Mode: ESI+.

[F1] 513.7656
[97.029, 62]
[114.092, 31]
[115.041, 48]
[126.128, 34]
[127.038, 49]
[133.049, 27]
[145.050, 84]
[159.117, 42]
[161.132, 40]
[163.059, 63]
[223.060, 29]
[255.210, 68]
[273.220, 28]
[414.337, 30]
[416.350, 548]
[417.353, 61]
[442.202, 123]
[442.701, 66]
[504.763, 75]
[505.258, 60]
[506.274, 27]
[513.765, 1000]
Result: Small ions: 161.132 C12H17+, 159.117 C12H15+, 126.128 C8H16N+. No confident formula. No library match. Observed at 3.6 min.

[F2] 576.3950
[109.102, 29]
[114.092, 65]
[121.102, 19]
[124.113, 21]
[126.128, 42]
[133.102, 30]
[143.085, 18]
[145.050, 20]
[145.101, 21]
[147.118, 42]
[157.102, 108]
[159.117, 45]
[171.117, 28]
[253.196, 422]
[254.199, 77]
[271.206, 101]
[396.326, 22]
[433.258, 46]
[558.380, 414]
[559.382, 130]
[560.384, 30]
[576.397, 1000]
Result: Small ions: 171.117 C13H15+, 159.117 C12H15+, 157.102 C12H13+, 147.118 C11H15+, 145.101 C11H13+, 133.102 C10H13+, 126.128 C8H16N+, 109.102 C8H13+. No confident formula. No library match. Observed at 3.4 min.

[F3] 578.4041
[161.131, 55]
[255.211, 266] [C19H27+]
[273.225, 71]
[435.269, 81]
[560.393, 90] [C33H54NO6+ loss of H2O]
[576.388, 91]
[578.404, 1000] [C33H56NO7+ (precursor)]
Result: [M+H]+ of C33H55NO7; a weak lead is CC1CCC2(NC1)OC1CC3C4CCC5CC(OC6OC(CO)C(O)C(O)C6O)CCC5(C)C4CCC3(C)C1C2C or something close to it. Observed at 4.2 min.
Structure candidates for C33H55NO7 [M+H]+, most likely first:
CC1CCC2(NC1)OC1CC3C4CCC5CC(OC6OC(CO)C(O)C(O)C6O)CCC5(C)C4CCC3(C)C1C2C: 0.36
Capsicastrine, CC1CCC(C(C)C2C(O)CC3C4CC=C5CC(OC6OC(CO)C(O)C(O)C6O)CCC5(C)C4CCC32C)NC1: 0.06
other: 0.58

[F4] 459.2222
[107.086, 74] [C8H11+]
[109.101, 281] [C8H13+]
[119.085, 89] [C9H11+]
[121.101, 60] [C9H13+]
[123.080, 49] [C8H11O+]
[127.038, 57] [C6H7O3+]
[133.101, 270] [C10H13+]
[135.117, 612] [C10H15+]
[136.121, 47]
[137.096, 265] [C9H13O+]
[138.101, 49]
[145.049, 61] [C6H9O4+]
[149.132, 80] [C11H17+]
[151.111, 102] [C10H15O+]
[151.147, 96] [C11H19+]
[175.148, 402] [C13H19+]
[191.144, 164] [C13H19O+]
[193.159, 639] [C13H21O+]
[194.162, 68]
[209.154, 58] [C13H21O2+]
[211.169, 1000] [C13H23O2+]
[212.173, 113]
Result: [M+H]+ of C22H34O10; a weak lead is CC1=CC(=O)CC(C)(C)C1CCC(C)OC1OC(COC(=O)CC(=O)O)C(O)C(O)C1O or something close to it. Likely class: Fatty Acyls. Observed at 3.3 min.
Structure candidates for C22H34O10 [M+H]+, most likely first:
CC1=CC(=O)CC(C)(C)C1CCC(C)OC1OC(COC(=O)CC(=O)O)C(O)C(O)C1O: 0.67
other: 0.33

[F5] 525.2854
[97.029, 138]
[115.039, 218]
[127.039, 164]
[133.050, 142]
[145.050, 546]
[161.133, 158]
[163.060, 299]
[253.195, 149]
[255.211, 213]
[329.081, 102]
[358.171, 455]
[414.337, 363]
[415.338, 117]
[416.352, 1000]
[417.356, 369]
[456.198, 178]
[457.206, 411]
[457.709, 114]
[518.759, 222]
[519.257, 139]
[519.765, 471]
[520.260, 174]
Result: Small ions: 161.133 C12H17+, 115.039 C5H7O3+. No confident formula. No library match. Observed at 3.4 min.

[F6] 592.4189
[128.107, 25] [C7H14NO+]
[133.103, 13]
[135.118, 20] [C10H15+]
[138.129, 22] [C9H16N+]
[140.145, 27] [C9H18N+]
[147.116, 13] [C11H15+]
[161.134, 47] [C12H17+]
[207.062, 16]
[255.209, 84] [C19H27+]
[256.212, 15]
[273.223, 21] [C19H29O+]
[287.059, 14]
[431.348, 19]
[574.409, 107] [C34H56NO6+ loss of H2O]
[575.410, 41]
[576.418, 18]
[590.403, 25]
[592.419, 1000] [C34H58NO7+ (precursor)]
Result: C34H58NO7+; most likely C34H57NO7 as [M+H]+. No structure assigned. Likely class: Steroids and steroid derivatives. Observed at 3.6 min.
Structure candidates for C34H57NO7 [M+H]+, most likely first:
CC1CCC2(OC3CC4C5CCC6CC(OC7OC(CO)C(O)C(O)C7O)CCC6(C)C5CCC4(C)C3C2C)N(C)C1 (in silico): 0.18
other: 0.82

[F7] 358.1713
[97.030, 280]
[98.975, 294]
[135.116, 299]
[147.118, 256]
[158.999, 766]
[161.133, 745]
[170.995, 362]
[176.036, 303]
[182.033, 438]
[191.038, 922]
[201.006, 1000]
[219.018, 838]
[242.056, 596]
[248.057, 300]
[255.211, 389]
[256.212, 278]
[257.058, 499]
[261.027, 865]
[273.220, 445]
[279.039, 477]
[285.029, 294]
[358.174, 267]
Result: Small ions: 161.133 C12H17+, 147.118 C11H15+. No confident formula. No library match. Observed at 3.6 min.

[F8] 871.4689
[127.039, 64] [C6H7O3+]
[133.107, 60]
[139.112, 95] [C9H15O+]
[145.100, 64]
[163.115, 69]
[167.107, 62] [C10H15O2+]
[169.121, 96] [C10H17O2+]
[181.120, 182]
[213.161, 94]
[215.180, 430] [C16H23+]
[216.184, 110]
[251.167, 70]
[253.193, 92]
[271.203, 85]
[397.320, 110]
[413.291, 62] [C23H41O6+]
[415.322, 193] [C27H43O3+]
[559.362, 128] [C33H51O7+]
[575.355, 91] [C33H51O8+]
[577.371, 1000] [C33H53O8+]
[578.373, 331]
[579.386, 135] [C33H55O8+]
Result: C44H71O17+; most likely C44H70O17 as [M+H]+. No structure assigned. A better scan would help confirm this. Observed at 3.4 min.
Structure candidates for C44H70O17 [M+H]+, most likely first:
CC1=C(CCC(C)COC2OC(CO)C(O)C(O)C2O)OC2CC3C4CC=C5CC(OC6OC(CO)C(OC7OCC(O)C(O)C7O)C(O)C6O)CCC5(C)C4CCC3(C)C12: 0.04
Capsicoside C3, CC1CCC2(OC1)OC1CC3C4CC=C5CC(OC6OC(CO)C(OC7OC(CO)C(O)C(OC8OCC(O)C(O)C8O)C7O)C(O)C6O)CCC5(C)C4CCC3(C)C1C2C: 0.04
CC1CCC2(OC1)OC1CC3C4CC=C5CC(OC6OC(CO)C(OC7OC(COC8OCC(O)C(O)C8O)C(O)C(O)C7O)C(O)C6O)CCC5(C)C4CCC3(C)C1C2C (in silico): 0.03
other: 0.89

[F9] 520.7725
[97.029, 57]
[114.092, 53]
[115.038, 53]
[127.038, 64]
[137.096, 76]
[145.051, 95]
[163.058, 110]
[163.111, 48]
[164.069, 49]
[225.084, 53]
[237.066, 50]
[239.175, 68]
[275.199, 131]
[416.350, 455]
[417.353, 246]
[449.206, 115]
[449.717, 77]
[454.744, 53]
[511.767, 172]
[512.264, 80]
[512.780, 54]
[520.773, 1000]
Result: Small ions: 97.029 C5H5O2+. No confident formula. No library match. Observed at 3.7 min.

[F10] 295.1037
[97.029, 661] [C5H5O2+]
[98.032, 54]
[99.045, 28]
[101.024, 34]
[103.039, 40] [C4H7O3+]
[109.030, 56] [C6H5O2+]
[115.039, 1000] [C5H7O3+]
[116.043, 58]
[121.071, 23]
[127.040, 174] [C6H7O3+]
[129.053, 24]
[133.050, 315] [C5H9O4+]
[134.052, 38]
[145.050, 363] [C6H9O4+]
[146.053, 29]
[163.059, 57] [C6H11O5+]
[193.050, 42] [C10H9O4+]
[211.062, 33]
[223.061, 41] [C11H11O5+ loss of H8O4]
[229.065, 22]
[241.071, 82] [C11H13O6+ loss of 3 H2O]
[259.080, 23]
Result: C11H19O9+; most likely C11H18O9 as [M+H]+. No structure assigned. Observed at 3.5 min.
Structure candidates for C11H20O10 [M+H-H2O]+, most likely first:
Vicianose, OC1COC(OCC2OC(O)C(O)C(O)C2O)C(O)C1O: 0.12
other: 0.88

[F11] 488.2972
[337.251, 60]
[338.258, 29]
[412.280, 72]
[413.268, 104]
[414.268, 34] [C25H36NO4+ loss of CH7NaO2]
[430.291, 31] [C24H41NNaO4+ loss of C2H2O2]
[470.284, 78]
[488.298, 1000] [C26H43NNaO6+ (precursor)]
Result: [M+Na]+ of C26H43NO6; best candidate, uncertain: glycocholic acid, CC(CCC(=O)NCC(=O)O)C1CCC2C3C(O)CC4CC(O)CCC4(C)C3CC(O)C12C. Likely class: Steroids and steroid derivatives. Observed at 4.1 min.
Structure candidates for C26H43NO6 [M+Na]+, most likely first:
glycocholic acid, CC(CCC(=O)NCC(=O)O)C1CCC2C3C(O)CC4CC(O)CCC4(C)C3CC(O)C12C: 0.58
CC(CCC(=O)NCC(=O)O)C1CCC2C3CC(O)C4CC(O)CCC4(C)C3CC(O)C12C: 0.04
other: 0.38

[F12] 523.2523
[121.102, 56] [C9H13+]
[133.101, 67] [C10H13+]
[135.118, 73] [C10H15+]
[137.096, 293] [C9H13O+]
[139.111, 93] [C9H15O+]
[159.115, 73]
[163.112, 122] [C11H15O+]
[163.144, 68]
[173.132, 82] [C13H17+]
[189.128, 46] [C13H17O+]
[191.142, 138] [C13H19O+]
[201.127, 71] [C14H17O+]
[203.140, 47]
[215.143, 72] [C15H19O+]
[216.142, 56]
[219.140, 113] [C14H19O2+]
[257.191, 91] [C18H25O+]
[258.190, 92]
[259.204, 96]
[275.200, 1000] [C18H27O2+]
[276.202, 223]
[416.354, 64]
Result: Tentative composition C27H39O10+. Observed at 3.8 min.
Structure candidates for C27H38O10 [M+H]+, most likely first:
CC(C=CC1=C(C)C(=O)CCC1(C)C)=CC=CC(C)OC1OC(COC(=O)CC(=O)O)C(O)C(O)C1O (in silico): 0.12
other: 0.88

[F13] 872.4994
[97.030, 68] [C5H5O2+]
[115.037, 59]
[127.041, 78]
[133.052, 70]
[145.051, 133] [C6H9O4+]
[147.118, 50] [C11H15+]
[151.111, 53]
[161.131, 82]
[163.059, 56] [C6H11O5+]
[215.180, 60] [C16H23+]
[255.211, 289] [C19H27+]
[256.215, 61]
[273.221, 109] [C19H29O+]
[416.351, 299] [C27H46NO2+]
[417.351, 118] [C31H45+]
[435.286, 61]
[577.373, 54] [C33H53O8+]
[741.473, 56]
[854.490, 103] [C44H72NO15+ loss of H2O]
[855.497, 63]
[870.467, 62]
[872.498, 1000] [C44H74NO16+ (precursor)]
Result: C44H74NO16+; most likely C44H73NO16 as [M+H]+. No structure assigned. Likely class: Steroids and steroid derivatives. Observed at 3.6 min.
Structure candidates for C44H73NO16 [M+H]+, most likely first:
CC1CCC2(NC1)OC1CC3C4CCC5CC(OC6OC(CO)C(OC7OC(CO)C(O)C(O)C7OC7OCC(O)C(O)C7O)C(O)C6O)CCC5(C)C4CCC3(C)C1C2C: 0.07
CC1CCC2(NC1)OC1CC3C4CCC5CC(OC6OC(CO)C(O)C(OC7OCC(O)C(O)C7O)C6OC6OC(CO)C(O)C(O)C6O)CCC5(C)C4CCC3(C)C1C2C (in silico): 0.03
other: 0.90

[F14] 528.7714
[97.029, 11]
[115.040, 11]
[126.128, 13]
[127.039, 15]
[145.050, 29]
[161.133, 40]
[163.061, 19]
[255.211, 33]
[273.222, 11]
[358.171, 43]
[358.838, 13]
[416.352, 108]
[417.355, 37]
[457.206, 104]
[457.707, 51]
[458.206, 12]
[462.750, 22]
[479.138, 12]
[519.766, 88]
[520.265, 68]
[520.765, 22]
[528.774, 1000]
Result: Small ions: 161.133 C12H17+, 126.128 C8H16N+. No confident formula. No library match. Observed at 3.5 min.

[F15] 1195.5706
[97.029, 66] [C5H5O2+]
[125.096, 86] [C8H13O+]
[127.041, 113]
[145.050, 177] [C6H9O4+]
[146.050, 53]
[163.060, 240] [C6H11O5+]
[169.123, 55] [C10H17O2+]
[181.121, 141] [C11H17O2+]
[215.179, 91] [C16H23+]
[255.208, 90]
[271.203, 118]
[273.220, 66] [C19H29O+]
[295.104, 53] [C11H19O9+]
[397.308, 217] [C27H41O2+]
[399.322, 63]
[413.301, 71]
[415.320, 1000] [C27H43O3+]
[416.324, 250]
[417.335, 242] [C27H45O3+]
[418.341, 107]
[577.375, 69]
[579.386, 56]
Result: [M+H-H2O]+ of C56H92O28; a weak lead is CC(CCC1(O)OC2CC3C4CC=C5CC(OC6OC(CO)C(OC7OC(CO)C(O)C(OC8OCC(O)C(O)C8O)C7OC7OC(CO)C(O)C(O)C7O)C(O)C6O)CCC5(C)C4CCC3(C)C2C1C)COC1OC(CO)C(O)C(O)C1O or something close to it. Likely class: Steroids and steroid derivatives. Observed at 3.3 min.

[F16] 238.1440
[109.066, 111] [C7H9O+]
[119.087, 23]
[136.112, 144] [C9H14N+]
[137.095, 46] [C9H13O+]
[148.076, 69] [C9H10NO+ loss of C4H10O2]
[150.130, 41]
[178.123, 1000] [C11H16NO+ loss of C2H4O2]
[179.124, 147]
[238.143, 209] [C13H20NO3+ (precursor)]
Result: C13H20NO3+; most likely C13H19NO3 as [M+H]+. No structure assigned. Observed at 4.3 min.

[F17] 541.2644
[113.097, 96] [C7H13O+]
[121.103, 111]
[125.097, 95] [C8H13O+]
[137.097, 140] [C9H13O+]
[149.096, 108] [C10H13O+]
[153.091, 204] [C9H13O2+]
[167.106, 102] [C10H15O2+]
[173.132, 93] [C13H17+]
[175.149, 93] [C13H19+]
[187.148, 130] [C14H19+]
[191.142, 162] [C13H19O+]
[201.127, 135] [C14H17O+]
[217.158, 197] [C15H21O+]
[219.137, 91] [C14H19O2+]
[229.195, 84] [C17H25+]
[247.206, 82] [C17H27O+]
[257.189, 294] [C18H25O+]
[275.200, 1000] [C18H27O2+]
[276.205, 187]
[293.211, 973] [C18H29O3+]
[294.213, 203]
[379.244, 85]
Result: C27H41O11+; most likely C27H40O11 as [M+H]+. No structure assigned. Observed at 3.8 min.

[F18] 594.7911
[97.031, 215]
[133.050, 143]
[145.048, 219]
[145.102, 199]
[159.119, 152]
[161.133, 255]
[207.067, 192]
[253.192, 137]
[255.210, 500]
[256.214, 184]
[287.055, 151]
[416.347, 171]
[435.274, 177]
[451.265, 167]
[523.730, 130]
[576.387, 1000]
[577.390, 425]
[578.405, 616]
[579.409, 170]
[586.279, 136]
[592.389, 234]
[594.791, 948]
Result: Small ions: 161.133 C12H17+, 145.102 C11H13+. No confident formula. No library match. Observed at 3.3 min.

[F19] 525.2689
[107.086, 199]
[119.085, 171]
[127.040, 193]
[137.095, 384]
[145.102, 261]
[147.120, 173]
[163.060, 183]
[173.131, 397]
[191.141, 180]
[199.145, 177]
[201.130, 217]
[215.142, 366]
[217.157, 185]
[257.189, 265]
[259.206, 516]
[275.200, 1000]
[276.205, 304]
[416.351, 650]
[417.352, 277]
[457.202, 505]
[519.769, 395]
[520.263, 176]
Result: Small ions: 145.102 C11H13+, 119.085 C9H11+, 107.086 C8H11+. No confident formula. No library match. Observed at 3.7 min.

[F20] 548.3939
[97.031, 22]
[114.091, 17] [C6H12NO+]
[115.038, 15] [C5H7O3+]
[124.112, 13] [C8H14N+]
[133.047, 18]
[133.098, 16]
[137.059, 16] [C8H9O2+]
[145.050, 25] [C6H9O4+]
[161.132, 27] [C12H17+]
[163.060, 23] [C6H11O5+]
[241.074, 15]
[255.209, 134] [C19H27+]
[256.211, 42]
[259.081, 12]
[295.103, 12]
[387.142, 20]
[405.264, 35] [C24H37O5+]
[416.351, 91] [C27H46NO2+]
[417.361, 49]
[530.383, 59] [C32H52NO5+ loss of H2O]
[531.379, 33]
[548.394, 1000] [C32H54NO6+ (precursor)]
Result: C32H54NO6+; most likely C32H53NO6 as [M+H]+. No structure assigned. Likely class: Steroids and steroid derivatives. Observed at 3.6 min.
Structure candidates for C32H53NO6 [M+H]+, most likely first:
CC1CCC2(NC1)OC1CC3C4CCC5CC(OC6OCC(O)C(O)C6O)CCC5(C)C4CCC3(C)C1C2C (in silico): 0.17
other: 0.83

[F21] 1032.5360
[114.092, 29] [C6H12NO+]
[115.040, 31] [C5H7O3+]
[126.128, 35] [C8H16N+]
[127.039, 63] [C6H7O3+]
[145.050, 106] [C6H9O4+]
[147.117, 25] [C11H15+]
[157.101, 36] [C12H13+]
[163.060, 63] [C6H11O5+]
[253.195, 272] [C19H25+]
[254.198, 52]
[271.206, 73] [C19H27O+]
[378.313, 42]
[396.325, 183] [C27H42NO+]
[397.328, 49]
[414.337, 261] [C27H44NO2+]
[415.340, 73]
[576.389, 126] [C33H54NO7+]
[577.391, 45]
[900.497, 26] [C45H74NO17+]
[1014.527, 83] [C50H80NO20+ loss of H2O]
[1015.530, 52]
[1032.543, 1000] [C50H82NO21+ (precursor)]
Result: [M+H]+ of C50H81NO21; probably Dehydrotomatine, CC1CCC2(NC1)OC1CC3C4CC=C5CC(OC6OC(CO)C(OC7OC(CO)C(O)C(OC8OCC(O)C(O)C8O)C7OC7OC(CO)C(O)C(O)C7O)C(O)C6O)CCC5(C)C4CCC3(C)C1C2C or a near isomer. Likely class: Steroids and steroid derivatives. Observed at 3.4 min.
Structure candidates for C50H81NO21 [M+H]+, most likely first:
Dehydrotomatine, CC1CCC2(NC1)OC1CC3C4CC=C5CC(OC6OC(CO)C(OC7OC(CO)C(O)C(OC8OCC(O)C(O)C8O)C7OC7OC(CO)C(O)C(O)C7O)C(O)C6O)CCC5(C)C4CCC3(C)C1C2C: 0.44
other: 0.56

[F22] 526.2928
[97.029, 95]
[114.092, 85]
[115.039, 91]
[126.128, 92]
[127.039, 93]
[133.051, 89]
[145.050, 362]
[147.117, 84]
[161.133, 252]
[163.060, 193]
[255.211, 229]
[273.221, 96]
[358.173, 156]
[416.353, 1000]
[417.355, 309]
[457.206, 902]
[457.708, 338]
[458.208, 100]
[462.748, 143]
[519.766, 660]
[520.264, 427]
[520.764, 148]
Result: Small ions: 161.133 C12H17+, 126.128 C8H16N+, 115.039 C5H7O3+. No confident formula. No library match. Observed at 3.5 min.

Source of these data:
Organism: Solanum lycopersicum
Mass spectrometer: maXis
This injection: method: maXis QTOF, C18, positive mode; material: petiole
Title: 3D Nightshade MaXis
MassIVE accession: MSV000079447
